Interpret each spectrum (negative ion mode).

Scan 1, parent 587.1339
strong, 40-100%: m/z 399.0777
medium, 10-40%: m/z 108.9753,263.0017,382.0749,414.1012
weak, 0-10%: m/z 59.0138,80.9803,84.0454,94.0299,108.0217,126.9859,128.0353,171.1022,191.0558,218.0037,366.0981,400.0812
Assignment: Fragments with one fitting formula: 128.0353 C5H6NO3-, 94.0299 C5H4NO-, 59.0138 C2H3O2-. Formula: undetermined. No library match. Energy setting: 27.5.

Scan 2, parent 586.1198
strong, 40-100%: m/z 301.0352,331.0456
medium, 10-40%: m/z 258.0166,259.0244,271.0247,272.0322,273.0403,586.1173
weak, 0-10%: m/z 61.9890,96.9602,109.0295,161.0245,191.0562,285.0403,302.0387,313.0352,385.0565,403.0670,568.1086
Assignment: Ranked ion formulas (unconfirmed): C27H29BrN3O7-, score 0.15. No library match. Energy setting: 27.5.

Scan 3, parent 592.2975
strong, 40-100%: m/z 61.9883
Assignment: Ranked ion formulas (unconfirmed): C28H50NO8S2-, score 0.20. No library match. Energy setting: 27.5.

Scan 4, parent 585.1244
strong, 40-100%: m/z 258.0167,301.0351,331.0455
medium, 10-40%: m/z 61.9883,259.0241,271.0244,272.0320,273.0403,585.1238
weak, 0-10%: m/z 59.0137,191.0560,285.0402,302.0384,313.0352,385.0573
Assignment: Best ion formula, uncertain: C28H25O14-. Energy setting: 27.5.
Peak formulas, by exact mass: 59.0137 = C2H3O2-; 191.0560 = C7H11O6-; 273.0403 = C14H9O6-; 285.0402 = C15H9O6-; 301.0351 = C15H9O7-; 313.0352 = C16H9O7-; 331.0455 = C16H11O8-; 585.1238 = C28H25O14- (precursor)

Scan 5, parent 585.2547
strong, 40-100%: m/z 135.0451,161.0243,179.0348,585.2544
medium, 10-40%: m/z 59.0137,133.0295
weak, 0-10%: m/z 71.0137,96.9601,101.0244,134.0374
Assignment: Best ion formula, uncertain: C28H41O13-. Energy setting: 27.5.
Peak formulas, by exact mass: 59.0137 = C2H3O2-; 71.0137 = C3H3O2-; 101.0244 = C4H5O3-; 133.0295 = C8H5O2-; 135.0451 = C8H7O2-; 161.0243 = C9H5O3-; 179.0348 = C9H7O4-; 585.2544 = C28H41O13- (precursor)

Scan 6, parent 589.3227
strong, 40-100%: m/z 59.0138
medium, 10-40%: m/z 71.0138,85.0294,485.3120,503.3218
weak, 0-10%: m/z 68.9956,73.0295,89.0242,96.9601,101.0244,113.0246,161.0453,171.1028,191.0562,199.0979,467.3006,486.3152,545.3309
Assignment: Ion C29H49O12-, likely [M-H]- of C29H50O12; structure open. Energy setting: 27.5.
Peak formulas, by exact mass: 59.0138 = C2H3O2-; 71.0138 = C3H3O2-; 73.0295 = C3H5O2-; 85.0294 = C4H5O2-; 101.0244 = C4H5O3-; 113.0246 = C5H5O3-; 171.1028 = C9H15O3-; 199.0979 = C10H15O4-; 485.3120 = C26H45O8-

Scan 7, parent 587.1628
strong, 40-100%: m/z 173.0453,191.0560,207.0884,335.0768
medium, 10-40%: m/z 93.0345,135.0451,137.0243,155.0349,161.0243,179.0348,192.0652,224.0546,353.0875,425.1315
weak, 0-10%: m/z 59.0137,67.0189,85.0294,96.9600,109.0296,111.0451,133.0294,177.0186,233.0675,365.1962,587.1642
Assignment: Best ion formula, uncertain: C25H31O16-. Energy setting: 27.5.
Peak formulas, by exact mass: 93.0345 = C6H5O-; 111.0451 = C6H7O2-; 133.0294 = C8H5O2-; 135.0451 = C8H7O2-; 137.0243 = C7H5O3-; 155.0349 = C7H7O4-; 161.0243 = C9H5O3-; 173.0453 = C7H9O5-; 179.0348 = C9H7O4-; 191.0560 = C7H11O6-; 207.0884 = C8H15O6-; 233.0675 = C9H13O7-; 335.0768 = C16H15O8-; 353.0875 = C16H17O9-; 425.1315 = C16H25O13-; 587.1642 = C25H31O16- (precursor)

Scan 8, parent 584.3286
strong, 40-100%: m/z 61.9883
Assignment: Formula: undetermined. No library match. Energy setting: 27.5.

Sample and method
Species named by the depositors: Coffea arabica
Instrument: Q Exactive
Data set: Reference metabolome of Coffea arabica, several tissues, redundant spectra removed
